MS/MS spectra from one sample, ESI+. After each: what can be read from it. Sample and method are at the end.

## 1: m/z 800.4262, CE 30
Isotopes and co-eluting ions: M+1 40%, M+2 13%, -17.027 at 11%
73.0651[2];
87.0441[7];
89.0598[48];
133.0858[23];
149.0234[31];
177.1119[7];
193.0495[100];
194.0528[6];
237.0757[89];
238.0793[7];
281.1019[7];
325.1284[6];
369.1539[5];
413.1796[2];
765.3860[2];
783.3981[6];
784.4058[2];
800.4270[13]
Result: Tentative composition C36H66NO18+. tR 9.9 min.
Peaks: m/z 87.0441 C4H7O2+; m/z 89.0598 C4H9O2+; m/z 149.0234 C8H5O3+; m/z 177.1119 C8H17O4+; m/z 193.0495 C10H9O4+; m/z 237.0757 C12H13O5+; m/z 281.1019 C14H17O6+; m/z 325.1284 C16H21O7+; m/z 369.1539 C18H25O8+; m/z 783.3981 C36H63O18+ (NH3 lost); m/z 800.4270 precursor

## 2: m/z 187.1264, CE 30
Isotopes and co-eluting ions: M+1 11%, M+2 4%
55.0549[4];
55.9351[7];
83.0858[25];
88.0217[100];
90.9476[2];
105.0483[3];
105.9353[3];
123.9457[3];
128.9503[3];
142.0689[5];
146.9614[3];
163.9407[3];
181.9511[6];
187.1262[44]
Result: [M+H]+ of C9H18N2S; a weak lead is 3-cyclohexyl-1,1-dimethylthiourea, CN(C)C(=S)NC1CCCCC1 or something close to it. tR 9.9 min.
Candidates for C9H18N2S [M+H]+, with the chance of each: 3-cyclohexyl-1,1-dimethylthiourea, CN(C)C(=S)NC1CCCCC1: 0.47; other: 0.53
Peaks: m/z 55.0549 C4H7+ (C5H12N2S lost); m/z 83.0858 C6H11+ (C3H8N2S lost); m/z 88.0217 C3H6NS+ (C6H13N lost); m/z 142.0689 C7H12NS+ (C2H7N lost); m/z 187.1262 precursor

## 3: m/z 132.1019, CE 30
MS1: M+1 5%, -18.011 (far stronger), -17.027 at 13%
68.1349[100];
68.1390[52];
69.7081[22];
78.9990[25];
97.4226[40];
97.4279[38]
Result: Ion formula C6H14NO2+; adduct and structure open. This scan alone may not settle the call. Much of the strong signal is not assigned to this ion. tR 10.0 min.

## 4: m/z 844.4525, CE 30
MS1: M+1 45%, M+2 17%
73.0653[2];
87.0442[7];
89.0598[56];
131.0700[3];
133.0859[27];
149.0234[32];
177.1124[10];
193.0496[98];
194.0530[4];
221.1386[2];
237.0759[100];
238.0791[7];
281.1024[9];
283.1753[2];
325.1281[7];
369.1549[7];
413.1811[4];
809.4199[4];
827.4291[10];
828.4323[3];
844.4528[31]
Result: By mass alone: 89.0598 C4H9O2+, 87.0442 C4H7O2+. No confident formula. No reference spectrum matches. tR 10.0 min.

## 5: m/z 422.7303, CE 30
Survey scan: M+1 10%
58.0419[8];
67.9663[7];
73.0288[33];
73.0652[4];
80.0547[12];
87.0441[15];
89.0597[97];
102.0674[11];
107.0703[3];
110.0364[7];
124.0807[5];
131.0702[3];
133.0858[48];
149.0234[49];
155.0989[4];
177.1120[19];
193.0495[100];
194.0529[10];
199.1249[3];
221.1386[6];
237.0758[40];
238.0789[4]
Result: By mass alone: 89.0597 C4H9O2+, 87.0441 C4H7O2+, 73.0288 C3H5O2+. No confident formula. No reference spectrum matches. tR 10.0 min.

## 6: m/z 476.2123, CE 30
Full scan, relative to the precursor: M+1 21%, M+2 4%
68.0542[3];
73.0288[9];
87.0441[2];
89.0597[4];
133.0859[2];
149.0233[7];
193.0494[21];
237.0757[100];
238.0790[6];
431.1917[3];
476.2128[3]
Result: Ion C21H34NO11+, likely [M+NH4]+ of C21H30O11; structure open. tR 10.0 min.
Peaks: m/z 73.0288 C3H5O2+; m/z 89.0597 C4H9O2+; m/z 149.0233 C8H5O3+; m/z 193.0494 C10H9O4+; m/z 237.0757 C12H13O5+; m/z 476.2128 precursor

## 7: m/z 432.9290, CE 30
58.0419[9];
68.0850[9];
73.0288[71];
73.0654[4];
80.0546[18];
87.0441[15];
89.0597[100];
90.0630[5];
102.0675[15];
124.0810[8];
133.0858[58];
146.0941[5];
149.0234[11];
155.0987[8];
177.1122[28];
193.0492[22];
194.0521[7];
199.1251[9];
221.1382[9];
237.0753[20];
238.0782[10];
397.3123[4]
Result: By mass alone: 89.0597 C4H9O2+, 87.0441 C4H7O2+, 73.0288 C3H5O2+. No confident formula. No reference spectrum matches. The spectrum may be mixed. tR 10.0 min.

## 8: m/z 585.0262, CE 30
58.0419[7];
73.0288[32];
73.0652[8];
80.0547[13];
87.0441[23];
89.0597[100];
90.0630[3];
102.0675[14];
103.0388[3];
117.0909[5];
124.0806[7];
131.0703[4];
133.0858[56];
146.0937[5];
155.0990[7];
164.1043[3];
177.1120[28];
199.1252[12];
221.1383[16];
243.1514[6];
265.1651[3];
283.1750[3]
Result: By mass alone: 117.0909 C6H13O2+, 89.0597 C4H9O2+, 87.0441 C4H7O2+, 73.0652 C4H9O+, 73.0288 C3H5O2+. No confident formula. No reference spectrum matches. The spectrum may be mixed. tR 10.0 min.

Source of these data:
Instrument: Thermo Scientific Q Exactive Plus
Repository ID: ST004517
